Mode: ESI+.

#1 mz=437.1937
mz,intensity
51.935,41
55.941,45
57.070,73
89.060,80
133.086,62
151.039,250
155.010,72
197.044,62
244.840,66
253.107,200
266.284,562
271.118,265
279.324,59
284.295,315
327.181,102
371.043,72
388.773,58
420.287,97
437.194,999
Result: Tentative composition C24H30NaO6+. A better scan would help confirm this. RT 294 s.

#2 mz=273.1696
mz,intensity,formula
57.070,49,C4H9+
69.034,567,C4H5O+
115.039,999,C5H7O3+ (loss of C9H18O2)
116.043,55,
171.102,663,C9H15O3+ (loss of C5H10O2)
172.105,55,
Result: Tentatively dibutyl oxolane-2,5-dicarboxylate, CCCCOC(=O)C1CCC(C(=O)OCCCC)O1 (C14H24O5, [M+H]+). Estimated probability 0.54. RT 295 s.
Candidates for C14H24O5 [M+H]+, with the chance of each: dibutyl oxolane-2,5-dicarboxylate, CCCCOC(=O)C1CCC(C(=O)OCCCC)O1, p=0.54 | bis(2-methylpropyl) oxolane-2,5-dicarboxylate, CC(C)COC(=O)C1CCC(C(=O)OCC(C)C)O1, p=0.06 | something else, p=0.40

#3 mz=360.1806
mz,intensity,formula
58.066,77,
91.054,184,C7H7+
105.034,391,C7H5O+
115.039,50,C5H7O3+
153.055,146,C8H9O3+
163.076,999,C10H11O2+ (loss of C10H15NO3)
164.079,108,
171.065,119,C8H11O4+ (loss of C12H15NO)
268.300,83,
Result: Tentatively Di(propylene glycol) dibenzoate, CC(COCC(C)OC(=O)c1ccccc1)OC(=O)c1ccccc1 (C20H22O5, [M+NH4]+). Class: Benzene and substituted derivatives. Estimated probability 0.60. RT 296 s.
Candidates for C20H22O5 [M+NH4]+, with the chance of each: Di(propylene glycol) dibenzoate, CC(COCC(C)OC(=O)c1ccccc1)OC(=O)c1ccccc1, p=0.60 | 2-(2-benzoyloxypropoxy)propyl benzoate, CC(COC(=O)c1ccccc1)OCC(C)OC(=O)c1ccccc1, p=0.14 | 2-(1-benzoyloxypropan-2-yloxy)propyl benzoate, CC(COC(=O)c1ccccc1)OC(C)COC(=O)c1ccccc1, p=0.06 | 3-(3-benzoyloxypropoxy)propyl benzoate, O=C(OCCCOCCCOC(=O)c1ccccc1)c1ccccc1, p=0.04 | something else, p=0.16

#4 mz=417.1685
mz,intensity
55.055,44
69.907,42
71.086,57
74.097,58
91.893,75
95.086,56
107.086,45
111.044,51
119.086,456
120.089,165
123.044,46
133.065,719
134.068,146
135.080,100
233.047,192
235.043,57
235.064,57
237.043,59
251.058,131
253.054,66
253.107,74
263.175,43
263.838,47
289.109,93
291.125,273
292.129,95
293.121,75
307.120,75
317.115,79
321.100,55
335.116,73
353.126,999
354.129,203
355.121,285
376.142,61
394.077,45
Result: Fragments with one fitting formula: 135.080 C9H11O+, 119.086 C9H11+, 111.044 C6H7O2+, 95.086 C7H11+, 74.097 C4H12N+, 71.086 C5H11+. RT 298 s.

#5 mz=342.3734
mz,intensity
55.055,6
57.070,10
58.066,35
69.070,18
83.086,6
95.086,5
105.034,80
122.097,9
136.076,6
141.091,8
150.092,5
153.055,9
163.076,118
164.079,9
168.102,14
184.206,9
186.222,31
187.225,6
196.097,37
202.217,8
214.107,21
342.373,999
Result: Ion C22H48NO+, likely [M]+ of C22H48NO; structure open. RT 299 s.

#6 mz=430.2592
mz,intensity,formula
119.086,348,C9H11+
133.065,999,C9H9O+
134.068,68,
135.081,113,C9H11O+
149.096,77,C10H13O+
251.128,148,C14H19O4+ (loss of C11H17NO)
Result: Tentative composition C25H36NO5+. This ion alone may not settle the call. Estimated probability 0.50. RT 299 s.

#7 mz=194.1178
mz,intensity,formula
51.941,22,
58.066,168,C3H8N+ (loss of C8H8O2)
60.045,26,C2H6NO+ (loss of C9H10O)
67.935,29,
79.054,23,C6H7+ (loss of C5H9NO2)
83.930,109,
84.938,31,
85.945,72,
89.060,92,
93.070,55,C7H9+ (loss of C4H7NO2)
95.086,23,C7H11+ (loss of C4H5NO2)
102.948,50,
103.956,40,
107.086,34,C8H11+ (loss of C3H5NO2)
113.940,75,
118.943,48,
119.951,51,
124.978,22,
125.964,113,
126.972,114,
130.017,47,
131.951,202,
135.044,540,C8H7O2+ (loss of C3H9N)
135.117,254,C10H15+ (loss of CHNO2)
136.047,25,
136.120,42,
140.951,36,
144.983,43,
149.060,32,C9H9O2+ (loss of C2H7N)
149.962,156,
152.144,25,
154.967,49,
172.978,192,
194.118,999,precursor
Result: Tentative composition C11H16NO2+. Estimated probability 0.62. RT 301 s.
Candidates, with the chance of each: (3-carboxyphenyl)methyl-trimethylazanium, C[N+](C)(C)Cc1cccc(C(=O)O)c1 as [M]+, p=0.34 | (4-carboxyphenyl)methyl-trimethylazanium, C[N+](C)(C)Cc1ccc(C(=O)O)cc1 as [M]+, p=0.12 | 1,3-Benzodioxolylbutanamine, CCC(N)Cc1ccc2c(c1)OCO2 as [M+H]+, p=0.05 | something else, p=0.49

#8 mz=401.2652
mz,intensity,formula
57.070,71,C4H9+
60.081,117,C3H10N+
81.070,46,C6H9+
85.029,712,C4H5O2+
86.032,73,
95.086,55,C7H11+
119.086,119,C9H11+
133.065,966,C9H9O+
134.068,44,
150.055,54,C8H8NO2+
162.128,63,C11H16N+
163.112,46,C11H15O+
181.122,162,C11H17O2+
190.123,59,C12H16NO+
208.133,279,C12H18NO2+ (loss of C8H19NO4)
209.118,47,C12H17O3+ (loss of C8H20N2O3)
226.144,254,C12H20NO3+ (loss of C8H17NO3)
251.128,100,
268.155,99,C14H22NO4+ (loss of C6H15NO2)
283.263,999,C18H35O2+ (loss of C2H2N2O4)
296.296,56,
297.299,110,
Result: Tentative composition C20H37N2O6+. This ion alone may not settle the call. Estimated probability 0.51. RT 302 s.

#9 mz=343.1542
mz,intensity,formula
105.034,686,C7H5O+
106.037,54,
122.097,82,
136.076,61,
141.091,69,C8H13O2+
150.091,44,
153.055,91,C8H9O3+ (loss of C12H14O2)
155.143,52,
156.147,87,
157.150,45,
163.076,999,C10H11O2+ (loss of C10H12O3)
164.079,112,
168.102,175,
196.097,407,
209.118,50,C12H17O3+ (loss of C8H6O2)
214.108,218,
237.112,67,C13H17O4+ (loss of C7H6O)
Result: [M+H]+ of C20H22O5; probably Di(propylene glycol) dibenzoate, CC(COCC(C)OC(=O)c1ccccc1)OC(=O)c1ccccc1 or a near isomer. Class: Benzene and substituted derivatives. Estimated probability 0.88. RT 302 s.
Candidates for C20H22O5 [M+H]+, with the chance of each: Di(propylene glycol) dibenzoate, CC(COCC(C)OC(=O)c1ccccc1)OC(=O)c1ccccc1, p=0.47 | 2-(2-benzoyloxypropoxy)propyl benzoate, CC(COC(=O)c1ccccc1)OCC(C)OC(=O)c1ccccc1, p=0.16 | 3-(3-benzoyloxypropoxy)propyl benzoate, O=C(OCCCOCCCOC(=O)c1ccccc1)c1ccccc1, p=0.05 | 2-(1-benzoyloxypropan-2-yloxy)propyl benzoate, CC(COC(=O)c1ccccc1)OC(C)COC(=O)c1ccccc1, p=0.05 | something else, p=0.27

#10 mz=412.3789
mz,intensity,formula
57.070,63,C4H9+
62.061,129,C2H8NO+
83.049,77,C5H7O+
89.060,43,
102.091,104,C5H12NO+
107.086,78,C8H11+
115.075,49,C6H11O2+
119.086,999,C9H11+
123.117,60,C9H15+
133.065,189,C9H9O+
135.081,98,C9H11O+
175.112,50,C12H15O+
202.123,69,
220.134,45,
238.144,153,
255.232,356,C16H31O2+ (loss of C9H19NO)
256.235,64,
272.259,100,C16H34NO2+ (loss of C9H16O)
312.290,631,C19H38NO2+ (loss of C6H12O)
313.293,102,
412.379,530,precursor
Result: Ion C25H50NO3+, likely [M+H]+ of C25H49NO3; structure open. Estimated probability 0.80. RT 302 s.
Candidates for C25H49NO3 [M+H]+, with the chance of each: CCCCCCCCCCCCCC(=O)OCCN1C(C)(C)CC(O)CC1(C)C (in silico), p=0.15 | something else, p=0.85

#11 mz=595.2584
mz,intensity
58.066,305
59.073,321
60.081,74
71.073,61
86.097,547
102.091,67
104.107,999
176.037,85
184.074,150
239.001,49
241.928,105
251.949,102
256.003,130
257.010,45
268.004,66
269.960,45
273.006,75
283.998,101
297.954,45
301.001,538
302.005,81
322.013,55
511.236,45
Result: Fragments with one fitting formula: 104.107 C5H14NO+, 102.091 C5H12NO+, 86.097 C5H12N+, 60.081 C3H10N+, 58.066 C3H8N+. Often a marker: 104.107 (choline); isomers are possible. RT 304 s.

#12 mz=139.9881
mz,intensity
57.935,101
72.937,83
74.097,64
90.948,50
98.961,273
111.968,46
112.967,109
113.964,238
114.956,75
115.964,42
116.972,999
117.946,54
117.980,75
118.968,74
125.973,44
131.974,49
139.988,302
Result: Likely inorganic or metal-containing ion. Estimated probability 0.80. RT 305 s.

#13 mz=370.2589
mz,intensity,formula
57.070,178,C4H9+
71.086,89,C5H11+
83.086,77,C6H11+
90.977,87,
91.891,100,
95.086,201,C7H11+
109.101,118,C8H13+
119.086,87,C9H11+
121.101,139,C9H13+
133.065,111,C9H9O+
136.112,165,
137.096,102,C9H13O+
155.107,166,C9H15O2+
156.065,85,C7H10NO3+
164.107,152,C10H14NO+
165.091,82,C10H13O2+
182.118,999,C10H16NO2+ (loss of C10H20O3)
183.066,87,C9H11O4+ (loss of C11H25NO)
184.890,79,
194.118,143,C11H16NO2+ (loss of C9H20O3)
200.128,418,C10H18NO3+ (loss of C10H18O2)
209.117,475,C12H17O3+ (loss of C8H19NO2)
210.121,84,
212.237,85,C14H30N+ (loss of C6H6O5)
222.112,168,
230.248,130,C14H32NO+ (loss of C6H4O4)
237.112,575,
238.115,90,
240.123,139,C12H18NO4+ (loss of C8H18O)
269.138,166,C14H21O5+ (loss of C6H15N)
280.813,159,
283.263,585,C18H35O2+ (loss of C2HNO3)
293.175,150,C17H25O4+ (loss of C3H11NO)
324.804,98,
325.202,189,C18H29O5+ (loss of C2H7N)
367.712,81,
Result: Tentative composition C20H36NO5+. Estimated probability 0.76. RT 306 s.

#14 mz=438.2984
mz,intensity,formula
57.070,258,C4H9+
59.050,47,C3H7O+
71.086,221,C5H11+
84.081,139,C5H10N+
85.101,133,C6H13+
89.060,593,
91.891,60,
133.086,324,
155.011,100,C3H8O5P+
177.112,70,
266.284,999,C18H36N+ (loss of C3H9O6P)
267.288,190,
283.176,96,
284.295,431,C18H38NO+ (loss of C3H7O5P)
285.298,87,
339.240,45,
420.288,180,C21H43NO5P+ (loss of H2O)
423.333,61,
438.298,103,precursor
Result: Probably LPE O-16:1, C21H44NO6P, as [M+H]+. A better scan would help confirm this. Estimated probability 0.76. RT 307 s.

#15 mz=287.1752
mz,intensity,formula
55.055,78,C4H7+
57.070,65,C4H9+
58.066,56,C3H8N+
71.086,45,C5H11+
83.049,203,C5H7O+
90.977,57,
99.044,50,C5H7O2+ (loss of C12H16N2)
105.034,999,C7H5O+ (loss of C10H18N2O)
106.037,80,
106.086,45,C4H12NO2+ (loss of C13H11N)
118.967,48,
204.102,135,C12H14NO2+ (loss of C5H9N)
207.876,82,
235.896,83,
237.909,137,
251.200,75,
263.890,83,
269.210,52,
Result: Tentative composition C17H23N2O2+. Estimated probability 0.60. RT 307 s.

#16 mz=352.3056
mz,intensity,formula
57.070,312,C4H9+
71.086,396,C5H11+
83.086,58,C6H11+
85.101,209,C6H13+
89.060,999,
90.063,61,
107.070,60,C4H11O3+
109.101,44,C8H13+
133.086,494,
151.097,62,C6H15O4+
177.112,61,
182.118,117,
195.123,344,C8H19O5+ (loss of C10H23N)
196.134,40,
200.128,153,
224.128,42,
242.139,76,
312.254,157,
335.280,216,C18H39O5+ (loss of NH3)
336.283,73,
Result: Tentatively 2-[2-[2-(2-decoxyethoxy)ethoxy]ethoxy]ethanol, CCCCCCCCCCOCCOCCOCCOCCO or a related isomer (C18H38O5, [M+NH4]+). Class: Organooxygen compounds. Estimated probability 0.56. RT 308 s.
Candidates for C18H38O5 [M+NH4]+, with the chance of each: 2-[2-[2-(2-decoxyethoxy)ethoxy]ethoxy]ethanol, CCCCCCCCCCOCCOCCOCCOCCO, p=0.56 | 2-[2-[2-[2-(8-methylnonoxy)ethoxy]ethoxy]ethoxy]ethanol, CC(C)CCCCCCCOCCOCCOCCOCCO, p=0.08 | something else, p=0.36

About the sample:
Source: Mus musculus
Mass spectrometer: Q Exactive
Preparation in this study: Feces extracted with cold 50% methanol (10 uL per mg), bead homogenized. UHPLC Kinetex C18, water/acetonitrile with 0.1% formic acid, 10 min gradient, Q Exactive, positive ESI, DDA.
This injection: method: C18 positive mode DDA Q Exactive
Project: Maternal Infant Mouse Antibiotics
Accession: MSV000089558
